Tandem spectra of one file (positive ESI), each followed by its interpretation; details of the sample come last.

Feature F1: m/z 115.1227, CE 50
72.081 100 C4H10N+ (C2H5N lost)
70.065 59 C4H8N+ (C2H7N lost)
52.081 24
55.055 23 C4H7+ (C2H8N2 lost)
87.092 21 C4H11N2+ (C2H4 lost)
Annotation: C6H15N2+; most likely C6H14N2 as [M+H]+. No structure assigned. The spectrum may be mixed. RT 1.1 min.
Chance of each structure for C6H14N2 [M+H]+: 2,4,5-trimethylimidazolidine, CC1NC(C)C(C)N1 (0.05); 2-methyl-1,3-diazepane, CC1NCCCCN1 (0.04); N'-ethenylbutane-1,4-diamine, C=CNCCCCN (0.04); 2-(aziridin-1-yl)-2-methylpropan-1-amine, CC(C)(CN)N1CC1 (0.03); other (0.84)

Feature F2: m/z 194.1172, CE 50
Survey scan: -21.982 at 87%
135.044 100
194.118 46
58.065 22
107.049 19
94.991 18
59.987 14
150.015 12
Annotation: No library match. Formula: undetermined. Neutral losses: C3H9N to 135.044. By mass alone: 107.049 C7H7O+, 58.065 C3H8N+. RT 1.1 min.

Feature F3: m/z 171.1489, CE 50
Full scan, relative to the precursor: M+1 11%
46.065 100 C2H8N+
72.044 88 C3H6NO+ (C6H13N lost)
89.071 53 C3H9N2O+ (C6H10 lost)
83.086 46 C6H11+ from *C1CCCCC1
171.150 36 precursor
57.070 31 C4H9+
53.040 23
88.918 23
44.063 20
Annotation: [M+H]+ of C9H18N2O, probably 3-Cyclohexyl-1,1-dimethylurea, CN(C)C(=O)NC1CCCCC1. Class: Organic carbonic acids and derivatives. RT 1.1 min.
Chance of each structure for C9H18N2O [M+H]+: 3-Cyclohexyl-1,1-dimethylurea, CN(C)C(=O)NC1CCCCC1 (0.88); other (0.12)

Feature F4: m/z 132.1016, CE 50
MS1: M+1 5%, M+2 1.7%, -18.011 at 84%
86.096 100 C5H12N+ (CH2O2 lost)
69.070 12 C5H9+ (CH5NO2 lost)
44.049 9 C2H6N+ (C4H8O2 lost)
47.927 4
Annotation: [M+H]+ of C6H13NO2; probably Leucine, CC(C)CC(N)C(=O)O or a near isomer. Class: Carboxylic acids and derivatives. RT 1.1 min.
Chance of each structure for C6H13NO2 [M+H]+: Leucine, CC(C)CC(N)C(=O)O (0.82); other (0.18)

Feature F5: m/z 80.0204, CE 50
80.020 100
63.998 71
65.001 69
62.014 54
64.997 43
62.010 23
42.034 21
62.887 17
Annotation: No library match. Formula: undetermined. Neutral losses: H2O to 62.010. The spectrum may be mixed. RT 1.1 min.

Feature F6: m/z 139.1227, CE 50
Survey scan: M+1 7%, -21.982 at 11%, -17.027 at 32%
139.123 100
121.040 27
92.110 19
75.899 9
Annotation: Composition C8H15N2+; not identified further. This scan alone may not settle the call. RT 1.1 min.

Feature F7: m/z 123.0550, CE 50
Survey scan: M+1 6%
123.055 100 precursor
80.049 21 C5H6N+ (HNCO lost)
96.044 3 C5H6NO+ (HCN lost)
76.094 3
78.034 2 C5H4N+ (CH3NO lost)
Annotation: [M+H]+ of C6H6N2O; probably Nicotinamide, NC(=O)c1cccnc1 or a near isomer. Class: Pyridines and derivatives. RT 1.1 min.
Chance of each structure for C6H6N2O [M+H]+: Nicotinamide, NC(=O)c1cccnc1 (0.44); other (0.56)

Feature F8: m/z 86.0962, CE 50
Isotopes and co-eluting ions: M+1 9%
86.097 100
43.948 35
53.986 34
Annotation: Composition C5H12N+; not identified further. This scan alone may not settle the call. RT 1.1 min.

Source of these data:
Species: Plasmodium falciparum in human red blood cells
Mass spectrometer: Thermo Orbitrap Exploris 240
This injection: dose: 41 µM; material: red blood cells; strain: PfD7-GFP; health: infected; time: 8 h; chromatography: HILIC; Atlantis Premier BEH Z-HILIC (100 x 2.1mm, 1.7um)
Title: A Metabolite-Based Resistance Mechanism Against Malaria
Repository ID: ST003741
